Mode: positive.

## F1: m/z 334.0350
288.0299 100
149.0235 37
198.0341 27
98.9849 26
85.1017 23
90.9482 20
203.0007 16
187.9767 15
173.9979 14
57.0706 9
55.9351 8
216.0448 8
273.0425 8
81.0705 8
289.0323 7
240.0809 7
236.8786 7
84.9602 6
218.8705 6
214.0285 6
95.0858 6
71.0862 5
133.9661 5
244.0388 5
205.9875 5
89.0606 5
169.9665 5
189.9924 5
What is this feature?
Reads as metal adduct ion. Elutes at 3.2 min.

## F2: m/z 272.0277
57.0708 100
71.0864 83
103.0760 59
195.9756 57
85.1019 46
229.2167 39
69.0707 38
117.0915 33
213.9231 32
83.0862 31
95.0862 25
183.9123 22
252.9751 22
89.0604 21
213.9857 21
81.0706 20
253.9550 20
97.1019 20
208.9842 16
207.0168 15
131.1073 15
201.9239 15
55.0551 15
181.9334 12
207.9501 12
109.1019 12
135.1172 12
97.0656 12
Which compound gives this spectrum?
Small ions: 71.0864 C5H11+, 69.0707 C5H9+, 57.0708 C4H9+, 55.0551 C4H7+. Elutes at 3.2 min.

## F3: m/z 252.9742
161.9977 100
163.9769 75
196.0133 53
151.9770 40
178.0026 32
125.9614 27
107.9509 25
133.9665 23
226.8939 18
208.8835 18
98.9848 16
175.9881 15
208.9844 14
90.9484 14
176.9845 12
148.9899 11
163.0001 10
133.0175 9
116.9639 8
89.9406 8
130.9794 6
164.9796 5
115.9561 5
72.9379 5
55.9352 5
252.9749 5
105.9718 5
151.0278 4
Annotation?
Reads as inorganic or metal-containing ion. Elutes at 3.2 min.

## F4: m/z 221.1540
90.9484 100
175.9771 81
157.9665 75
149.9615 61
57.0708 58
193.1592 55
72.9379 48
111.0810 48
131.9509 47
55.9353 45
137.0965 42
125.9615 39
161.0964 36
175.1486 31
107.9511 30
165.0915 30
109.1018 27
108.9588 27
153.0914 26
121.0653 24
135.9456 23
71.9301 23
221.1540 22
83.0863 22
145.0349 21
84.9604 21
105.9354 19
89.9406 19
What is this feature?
Ion C14H21O2+, likely [M+H]+ of C14H20O2; structure open. Much of the strong signal is not assigned to this ion. Elutes at 3.2 min.

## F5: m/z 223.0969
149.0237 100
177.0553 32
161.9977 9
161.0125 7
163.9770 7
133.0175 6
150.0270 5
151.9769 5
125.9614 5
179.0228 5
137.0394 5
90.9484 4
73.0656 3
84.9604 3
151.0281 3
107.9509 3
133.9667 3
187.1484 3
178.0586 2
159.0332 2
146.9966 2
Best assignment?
[M+H]+ of C12H14O4, probably Diethyl phthalate, CCOC(=O)c1ccccc1C(=O)OCC. Elutes at 3.3 min.
Chance of each structure for C12H14O4 [M+H]+: Diethyl phthalate, CCOC(=O)c1ccccc1C(=O)OCC, p=83%; none of these, p=17%
Peak formulas, by exact mass: 149.0237 C8H5O3+ (C4H10O lost); 177.0553 C10H9O3+ (C2H6O lost)

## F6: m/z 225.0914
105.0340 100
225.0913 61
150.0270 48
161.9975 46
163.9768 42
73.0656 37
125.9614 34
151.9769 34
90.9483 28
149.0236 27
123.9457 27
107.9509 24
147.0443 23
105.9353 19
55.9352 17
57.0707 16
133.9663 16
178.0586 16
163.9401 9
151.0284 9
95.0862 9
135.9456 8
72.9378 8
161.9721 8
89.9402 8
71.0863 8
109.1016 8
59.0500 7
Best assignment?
Ion C15H13O2+, likely [M+H]+ of C15H12O2; structure open. Much of the strong signal is not assigned to this ion. Elutes at 3.3 min.

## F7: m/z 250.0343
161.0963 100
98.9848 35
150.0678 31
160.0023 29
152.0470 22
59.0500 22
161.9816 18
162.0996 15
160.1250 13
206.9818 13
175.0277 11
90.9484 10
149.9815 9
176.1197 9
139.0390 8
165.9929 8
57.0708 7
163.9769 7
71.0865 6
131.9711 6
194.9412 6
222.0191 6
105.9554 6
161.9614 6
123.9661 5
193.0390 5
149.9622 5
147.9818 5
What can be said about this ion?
Small ions: 59.0500 C3H7O+. Elutes at 3.3 min.

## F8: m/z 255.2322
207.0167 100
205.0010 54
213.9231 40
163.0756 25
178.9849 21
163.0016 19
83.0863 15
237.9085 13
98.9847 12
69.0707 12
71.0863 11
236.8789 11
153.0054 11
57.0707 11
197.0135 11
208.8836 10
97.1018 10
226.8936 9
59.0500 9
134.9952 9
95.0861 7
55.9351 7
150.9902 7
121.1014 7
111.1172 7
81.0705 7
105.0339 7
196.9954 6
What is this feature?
Ion C16H31O2+, likely [M+H]+ of C16H30O2; structure open. Much of the strong signal is not assigned to this ion. Elutes at 3.3 min.

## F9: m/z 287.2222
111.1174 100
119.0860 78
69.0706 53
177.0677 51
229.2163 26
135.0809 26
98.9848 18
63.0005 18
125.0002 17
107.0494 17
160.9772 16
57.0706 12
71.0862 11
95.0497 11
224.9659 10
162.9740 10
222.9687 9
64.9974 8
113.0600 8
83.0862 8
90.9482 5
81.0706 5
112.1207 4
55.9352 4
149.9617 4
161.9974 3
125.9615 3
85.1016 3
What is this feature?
Ion C16H31O4+, likely [M+H]+ of C16H30O4; structure open. Elutes at 3.3 min.
Peak formulas, by exact mass: 57.0706 C4H9+; 69.0706 C5H9+; 71.0862 C5H11+; 81.0706 C6H9+; 83.0862 C6H11+; 95.0497 C6H7O+; 107.0494 C7H7O+; 111.1174 C8H15+; 113.0600 C6H9O2+; 119.0860 C9H11+; 135.0809 C9H11O+

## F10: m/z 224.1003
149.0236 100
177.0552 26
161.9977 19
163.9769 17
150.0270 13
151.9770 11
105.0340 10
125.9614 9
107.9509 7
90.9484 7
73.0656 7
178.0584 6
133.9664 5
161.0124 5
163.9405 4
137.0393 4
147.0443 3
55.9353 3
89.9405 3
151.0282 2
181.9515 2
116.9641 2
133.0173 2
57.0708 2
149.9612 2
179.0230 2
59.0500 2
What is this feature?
[M+H]+ of C12H14O4, probably Diethyl phthalate, CCOC(=O)c1ccccc1C(=O)OCC. What was isolated is the M+1 isotope of that ion. Elutes at 3.3 min.

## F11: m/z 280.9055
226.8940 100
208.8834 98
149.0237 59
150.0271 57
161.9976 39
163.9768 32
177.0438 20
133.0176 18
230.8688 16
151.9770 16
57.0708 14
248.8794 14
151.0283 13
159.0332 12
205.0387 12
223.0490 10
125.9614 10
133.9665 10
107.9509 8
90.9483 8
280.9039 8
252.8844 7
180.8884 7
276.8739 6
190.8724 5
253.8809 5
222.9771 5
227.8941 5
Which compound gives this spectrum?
Mass differences fit CH4O to 248.8794. Small ions: 57.0708 C4H9+. Elutes at 3.3 min.

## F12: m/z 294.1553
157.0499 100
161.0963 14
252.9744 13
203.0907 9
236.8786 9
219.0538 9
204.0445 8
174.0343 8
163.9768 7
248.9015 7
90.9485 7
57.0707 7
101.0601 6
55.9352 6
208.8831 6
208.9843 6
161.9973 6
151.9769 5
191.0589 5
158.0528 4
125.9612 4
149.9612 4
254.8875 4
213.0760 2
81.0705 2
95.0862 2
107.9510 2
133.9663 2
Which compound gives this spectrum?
Tentatively Triethyl citrate, CCOC(=O)CC(O)(CC(=O)OCC)C(=O)OCC (C12H20O7, [M+NH4]+). Likely class: Carboxylic acids and derivatives. Elutes at 3.3 min.
Chance of each structure for C12H20O7 [M+NH4]+: Triethyl citrate, CCOC(=O)CC(O)(CC(=O)OCC)C(=O)OCC, p=56%; triethyl 1-hydroxypropane-1,2,3-tricarboxylate, CCOC(=O)CC(C(=O)OCC)C(O)C(=O)OCC, p=4%; none of these, p=40%
Peak formulas, by exact mass: 57.0707 C4H9+; 101.0601 C5H9O2+; 157.0499 C7H9O4+; 161.0963 C11H13O+

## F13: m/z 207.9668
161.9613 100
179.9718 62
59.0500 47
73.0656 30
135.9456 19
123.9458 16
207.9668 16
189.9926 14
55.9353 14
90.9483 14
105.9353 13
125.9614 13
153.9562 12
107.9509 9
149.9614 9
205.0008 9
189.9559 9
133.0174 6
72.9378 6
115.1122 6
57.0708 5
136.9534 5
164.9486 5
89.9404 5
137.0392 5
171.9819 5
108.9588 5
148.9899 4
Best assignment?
Reads as inorganic or metal-containing ion. Elutes at 3.3 min.

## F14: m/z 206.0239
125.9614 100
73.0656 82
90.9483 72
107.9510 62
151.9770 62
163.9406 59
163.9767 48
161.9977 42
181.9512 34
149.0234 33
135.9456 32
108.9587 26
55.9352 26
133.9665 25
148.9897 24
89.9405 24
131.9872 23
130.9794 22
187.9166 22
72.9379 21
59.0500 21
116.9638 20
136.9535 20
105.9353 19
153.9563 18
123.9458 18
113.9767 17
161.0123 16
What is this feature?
Reads as inorganic or metal-containing ion. Elutes at 3.3 min.

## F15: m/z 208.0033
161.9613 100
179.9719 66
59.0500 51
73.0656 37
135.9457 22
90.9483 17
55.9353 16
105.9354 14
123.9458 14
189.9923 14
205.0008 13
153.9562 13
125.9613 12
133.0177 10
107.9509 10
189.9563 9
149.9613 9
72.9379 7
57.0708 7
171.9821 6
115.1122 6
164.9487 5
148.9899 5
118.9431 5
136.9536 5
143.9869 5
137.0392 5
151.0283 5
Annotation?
Reads as inorganic or metal-containing ion. Elutes at 3.3 min.

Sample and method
Source given for the study: environmental samples
Run details: method: amino acid targeted analysis; material: fracking fluid
Dataset: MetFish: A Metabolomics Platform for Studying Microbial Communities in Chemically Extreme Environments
